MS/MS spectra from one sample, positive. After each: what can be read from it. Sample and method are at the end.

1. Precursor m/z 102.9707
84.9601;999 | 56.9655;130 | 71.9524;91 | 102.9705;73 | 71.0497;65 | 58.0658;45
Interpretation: Likely inorganic or metal-containing ion. Estimated probability 0.80. It comes off at 1407 s.

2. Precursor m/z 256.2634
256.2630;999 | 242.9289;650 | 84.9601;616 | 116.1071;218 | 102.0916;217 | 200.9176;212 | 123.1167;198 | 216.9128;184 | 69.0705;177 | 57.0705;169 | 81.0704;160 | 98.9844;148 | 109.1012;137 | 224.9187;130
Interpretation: Ion formula C16H34NO+; adduct and structure open. It comes off at 1408 s.

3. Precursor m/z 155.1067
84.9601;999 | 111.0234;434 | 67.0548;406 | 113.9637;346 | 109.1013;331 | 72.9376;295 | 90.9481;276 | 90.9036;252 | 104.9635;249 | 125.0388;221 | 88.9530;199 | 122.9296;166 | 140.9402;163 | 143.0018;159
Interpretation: Likely formula C9H14O2 ([M+H]+, ion C9H15O2+). Some main peaks are unassigned, so the spectrum may be mixed. It comes off at 1408 s.

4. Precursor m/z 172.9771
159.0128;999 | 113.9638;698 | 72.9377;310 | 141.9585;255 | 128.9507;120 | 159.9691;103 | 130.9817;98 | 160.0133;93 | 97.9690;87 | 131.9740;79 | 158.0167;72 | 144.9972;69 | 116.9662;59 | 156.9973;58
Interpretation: Likely inorganic or metal-containing ion. Estimated probability 0.80. It comes off at 1409 s.

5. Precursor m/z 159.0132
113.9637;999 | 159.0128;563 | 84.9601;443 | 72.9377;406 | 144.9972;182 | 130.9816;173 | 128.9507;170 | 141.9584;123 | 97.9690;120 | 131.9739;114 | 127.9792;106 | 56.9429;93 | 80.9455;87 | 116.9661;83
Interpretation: Likely inorganic or metal-containing ion. Estimated probability 0.80. It comes off at 1409 s.

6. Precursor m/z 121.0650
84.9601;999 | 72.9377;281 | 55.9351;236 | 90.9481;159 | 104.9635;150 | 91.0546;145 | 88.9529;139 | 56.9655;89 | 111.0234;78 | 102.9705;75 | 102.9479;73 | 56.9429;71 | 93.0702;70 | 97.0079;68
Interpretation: Ion formula probably C8H9O+. The call may need more than this one scan. Some main peaks are unassigned, so the spectrum may be mixed. It comes off at 1409 s.

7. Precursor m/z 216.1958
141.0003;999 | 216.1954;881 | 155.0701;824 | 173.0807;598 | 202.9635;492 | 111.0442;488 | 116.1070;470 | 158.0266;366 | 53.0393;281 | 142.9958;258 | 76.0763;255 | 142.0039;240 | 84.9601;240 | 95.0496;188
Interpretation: Ion formula probably C12H26NO2+. Some main peaks are unassigned, so the spectrum may be mixed. It comes off at 1409 s.

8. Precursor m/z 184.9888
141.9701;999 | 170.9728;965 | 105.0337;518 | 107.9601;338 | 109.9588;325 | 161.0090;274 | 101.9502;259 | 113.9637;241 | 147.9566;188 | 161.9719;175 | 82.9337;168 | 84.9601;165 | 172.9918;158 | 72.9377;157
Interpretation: Likely inorganic or metal-containing ion. Estimated probability 0.80. It comes off at 1410 s.

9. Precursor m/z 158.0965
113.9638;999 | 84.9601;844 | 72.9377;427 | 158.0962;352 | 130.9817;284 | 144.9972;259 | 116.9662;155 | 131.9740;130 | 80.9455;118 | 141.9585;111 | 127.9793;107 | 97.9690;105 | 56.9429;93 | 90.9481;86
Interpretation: Likely inorganic or metal-containing ion. Estimated probability 0.80. It comes off at 1410 s.

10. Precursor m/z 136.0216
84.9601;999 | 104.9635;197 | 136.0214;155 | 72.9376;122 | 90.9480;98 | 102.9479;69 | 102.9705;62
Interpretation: Likely inorganic or metal-containing ion. Estimated probability 0.80. It comes off at 1410 s.

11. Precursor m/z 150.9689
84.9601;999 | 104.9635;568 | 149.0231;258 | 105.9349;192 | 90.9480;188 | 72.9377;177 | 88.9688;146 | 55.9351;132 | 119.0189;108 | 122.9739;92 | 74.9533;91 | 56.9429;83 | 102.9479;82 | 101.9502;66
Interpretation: Likely inorganic or metal-containing ion. Estimated probability 0.80. It comes off at 1410 s.

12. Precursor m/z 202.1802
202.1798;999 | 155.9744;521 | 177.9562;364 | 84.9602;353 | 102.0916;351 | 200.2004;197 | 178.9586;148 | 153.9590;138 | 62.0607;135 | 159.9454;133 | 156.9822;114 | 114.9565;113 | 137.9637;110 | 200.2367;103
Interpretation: Ion formula C11H24NO2+; adduct and structure open. Some main peaks are unassigned, so the spectrum may be mixed. It comes off at 1411 s.

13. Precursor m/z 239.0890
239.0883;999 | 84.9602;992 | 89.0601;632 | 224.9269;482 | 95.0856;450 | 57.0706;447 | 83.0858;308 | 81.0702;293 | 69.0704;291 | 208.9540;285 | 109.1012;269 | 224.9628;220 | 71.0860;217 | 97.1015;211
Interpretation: Ion formula probably C10H16NaO5+. The call may need more than this one scan. Estimated probability 0.75. It comes off at 1411 s.
Fragment ions: 57.0706 C4H9+ | 69.0704 C5H9+ | 71.0860 C5H11+ | 81.0702 C6H9+ | 83.0858 C6H11+ | 89.0601 C4H9O2+ | 95.0856 C7H11+ | 97.1015 C7H13+ | 109.1012 C8H13+ | 239.0883 C10H16NaO5+ (precursor)

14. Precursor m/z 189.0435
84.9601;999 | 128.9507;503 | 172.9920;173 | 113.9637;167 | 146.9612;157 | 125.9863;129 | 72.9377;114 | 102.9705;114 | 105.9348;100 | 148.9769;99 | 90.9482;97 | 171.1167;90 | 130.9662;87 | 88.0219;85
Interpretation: No annotation. It comes off at 1411 s.

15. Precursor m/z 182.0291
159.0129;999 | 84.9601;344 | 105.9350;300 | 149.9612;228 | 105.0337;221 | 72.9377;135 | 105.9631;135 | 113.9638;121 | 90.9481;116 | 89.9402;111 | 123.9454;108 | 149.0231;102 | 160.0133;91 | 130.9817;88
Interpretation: Likely inorganic or metal-containing ion. Estimated probability 0.80. It comes off at 1411 s.

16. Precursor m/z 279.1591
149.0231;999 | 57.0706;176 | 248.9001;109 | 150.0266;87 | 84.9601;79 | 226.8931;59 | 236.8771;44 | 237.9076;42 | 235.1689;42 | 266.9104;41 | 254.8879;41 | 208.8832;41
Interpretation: Likely formula C16H22O4 ([M+H]+, ion C16H23O4+). Estimated probability 0.74. It comes off at 1412 s.
Chance of each structure for C16H22O4 [M+H]+: 0.12 Octyl hydrogen phthalate, CCCCCCCCOC(=O)c1ccccc1C(=O)O | 0.08 Diisobutyl phthalate, CC(C)COC(=O)c1ccccc1C(=O)OCC(C)C | 0.07 MEHP, CCCCC(CC)COC(=O)c1ccccc1C(=O)O | 0.05 Dibutyl phthalate, CCCCOC(=O)c1ccccc1C(=O)OCCCC | 0.68 none of these
Fragment ions: 57.0706 C4H9+ | 149.0231 C8H5O3+ | 235.1689 C15H23O2+ (CO2 lost)

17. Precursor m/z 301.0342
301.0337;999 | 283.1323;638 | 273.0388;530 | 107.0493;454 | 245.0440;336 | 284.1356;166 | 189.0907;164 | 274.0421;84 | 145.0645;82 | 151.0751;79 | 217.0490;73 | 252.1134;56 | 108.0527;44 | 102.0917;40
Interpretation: Likely formula C15H8O7 ([M+H]+, ion C15H9O7+). It comes off at 1412 s.

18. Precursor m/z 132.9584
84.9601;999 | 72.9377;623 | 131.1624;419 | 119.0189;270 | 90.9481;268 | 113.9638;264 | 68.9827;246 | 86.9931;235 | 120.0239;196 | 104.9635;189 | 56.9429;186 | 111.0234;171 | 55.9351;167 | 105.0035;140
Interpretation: Likely inorganic or metal-containing ion. Estimated probability 0.80. It comes off at 1413 s.

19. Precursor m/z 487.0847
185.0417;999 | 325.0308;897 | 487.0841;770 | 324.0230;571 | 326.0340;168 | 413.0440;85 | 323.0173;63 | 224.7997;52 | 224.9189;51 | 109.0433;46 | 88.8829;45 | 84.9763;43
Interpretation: Hyperoside, O=c1c(OC2OC(CO)C(O)C(O)C2O)c(-c2ccc(O)c(O)c2)oc2cc(O)cc(O)c12 or a close isomer (C21H20O12, [M+Na]+). It comes off at 1413 s.

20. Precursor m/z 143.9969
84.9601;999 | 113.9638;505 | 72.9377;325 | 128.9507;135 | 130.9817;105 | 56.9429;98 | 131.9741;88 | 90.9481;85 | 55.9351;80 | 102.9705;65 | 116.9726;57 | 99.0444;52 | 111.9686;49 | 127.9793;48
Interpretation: Likely inorganic or metal-containing ion. Estimated probability 0.80. It comes off at 1417 s.

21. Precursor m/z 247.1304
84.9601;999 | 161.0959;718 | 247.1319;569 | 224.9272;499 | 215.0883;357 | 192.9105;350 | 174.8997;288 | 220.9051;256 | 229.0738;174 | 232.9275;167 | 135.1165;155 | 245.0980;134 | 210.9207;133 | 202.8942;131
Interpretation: Ion formula C13H20NaO3+; adduct and structure open. This ion alone may not settle the call. Some main peaks are unassigned, so the spectrum may be mixed. It comes off at 1417 s.

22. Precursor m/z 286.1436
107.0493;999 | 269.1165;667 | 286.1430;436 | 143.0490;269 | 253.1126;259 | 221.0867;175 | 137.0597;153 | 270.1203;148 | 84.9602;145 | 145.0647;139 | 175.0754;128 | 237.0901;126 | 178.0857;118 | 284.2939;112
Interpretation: Tentatively Coclaurine, COc1cc2c(cc1O)C(Cc1ccc(O)cc1)NCC2 or a related isomer (C17H19NO3, [M+H]+). Likely class: Isoquinolines and derivatives. Estimated probability 0.60. It comes off at 1419 s.
Chance of each structure for C17H19NO3 [M+H]+: 0.21 COc1cc2c(cc1O)CCNC2Cc1ccc(O)cc1 | 0.20 Coclaurine, COc1cc2c(cc1O)C(Cc1ccc(O)cc1)NCC2 | 0.59 none of these
Fragment ions: 107.0493 C7H7O+ | 137.0597 C8H9O2+ | 143.0490 C10H7O+ | 145.0647 C10H9O+ | 175.0754 C11H11O2+ | 178.0857 C10H12NO2+ | 269.1165 C17H17O3+ (NH3 lost) | 286.1430 C17H20NO3+ (precursor)

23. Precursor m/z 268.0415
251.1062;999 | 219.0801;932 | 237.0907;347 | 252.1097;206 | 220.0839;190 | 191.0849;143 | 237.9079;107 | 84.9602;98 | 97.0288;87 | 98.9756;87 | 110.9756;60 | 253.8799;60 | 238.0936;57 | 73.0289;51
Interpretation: Probably not a sample metabolite as such: calcium adduct ion, CaC11H15NO2Cl+. Estimated probability 0.60. It comes off at 1419 s.

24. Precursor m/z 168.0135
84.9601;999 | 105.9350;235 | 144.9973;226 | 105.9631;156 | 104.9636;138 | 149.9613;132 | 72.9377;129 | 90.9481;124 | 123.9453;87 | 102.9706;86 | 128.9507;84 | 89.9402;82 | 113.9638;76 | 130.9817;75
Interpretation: Likely inorganic or metal-containing ion. Estimated probability 0.65. It comes off at 1422 s.

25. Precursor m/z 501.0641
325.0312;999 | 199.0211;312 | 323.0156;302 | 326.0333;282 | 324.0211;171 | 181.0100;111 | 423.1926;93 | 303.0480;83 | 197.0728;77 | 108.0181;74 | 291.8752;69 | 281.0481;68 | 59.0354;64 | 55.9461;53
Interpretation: [M+Na]+ of C21H18O13; probably Quercetin-3-O-glucuronide, O=C(O)C1OC(Oc2c(-c3ccc(O)c(O)c3)oc3cc(O)cc(O)c3c2=O)C(O)C(O)C1O or a near isomer. Likely class: Flavonoids. Estimated probability 0.72. It comes off at 1423 s.
Fragment ions: 181.0100 C6H6NaO5+ | 199.0211 C6H8NaO6+ | 303.0480 C13H12NaO7+ | 323.0156 C15H8NaO7+ | 325.0312 C15H10NaO7+

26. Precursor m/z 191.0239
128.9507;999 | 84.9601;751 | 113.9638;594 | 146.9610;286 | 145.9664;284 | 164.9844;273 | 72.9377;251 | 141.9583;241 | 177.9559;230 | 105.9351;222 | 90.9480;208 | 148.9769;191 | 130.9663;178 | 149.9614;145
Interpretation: Likely inorganic or metal-containing ion. Estimated probability 0.80. It comes off at 1423 s.

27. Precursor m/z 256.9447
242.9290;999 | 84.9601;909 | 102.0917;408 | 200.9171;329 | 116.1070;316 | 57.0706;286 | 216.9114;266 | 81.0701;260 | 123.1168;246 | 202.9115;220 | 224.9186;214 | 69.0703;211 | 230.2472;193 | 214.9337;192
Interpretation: Mass differences fit CH4O to 224.9186, C2H2O to 214.9337. It comes off at 1425 s.

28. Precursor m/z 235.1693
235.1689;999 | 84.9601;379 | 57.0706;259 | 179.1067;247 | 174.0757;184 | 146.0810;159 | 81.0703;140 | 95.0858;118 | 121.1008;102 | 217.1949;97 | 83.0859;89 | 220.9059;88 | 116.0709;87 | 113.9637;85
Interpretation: Ion formula C15H23O2+; adduct and structure open. It comes off at 1425 s.

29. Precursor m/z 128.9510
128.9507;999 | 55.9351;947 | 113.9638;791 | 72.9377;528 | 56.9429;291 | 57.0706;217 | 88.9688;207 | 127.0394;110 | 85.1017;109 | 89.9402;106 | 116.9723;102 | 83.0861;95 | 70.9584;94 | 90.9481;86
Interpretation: Likely inorganic or metal-containing ion. Estimated probability 0.80. It comes off at 1427 s.

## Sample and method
Sample origin: Nelumbo nucifera
Acquired on: Q Exactive
Study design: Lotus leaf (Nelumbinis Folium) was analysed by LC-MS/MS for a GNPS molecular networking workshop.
Method: Q Exactive
Material: leaf
Study: Workshop molecular network
Tags: Lotus leaf (Nelumbinis Folium), GNPS
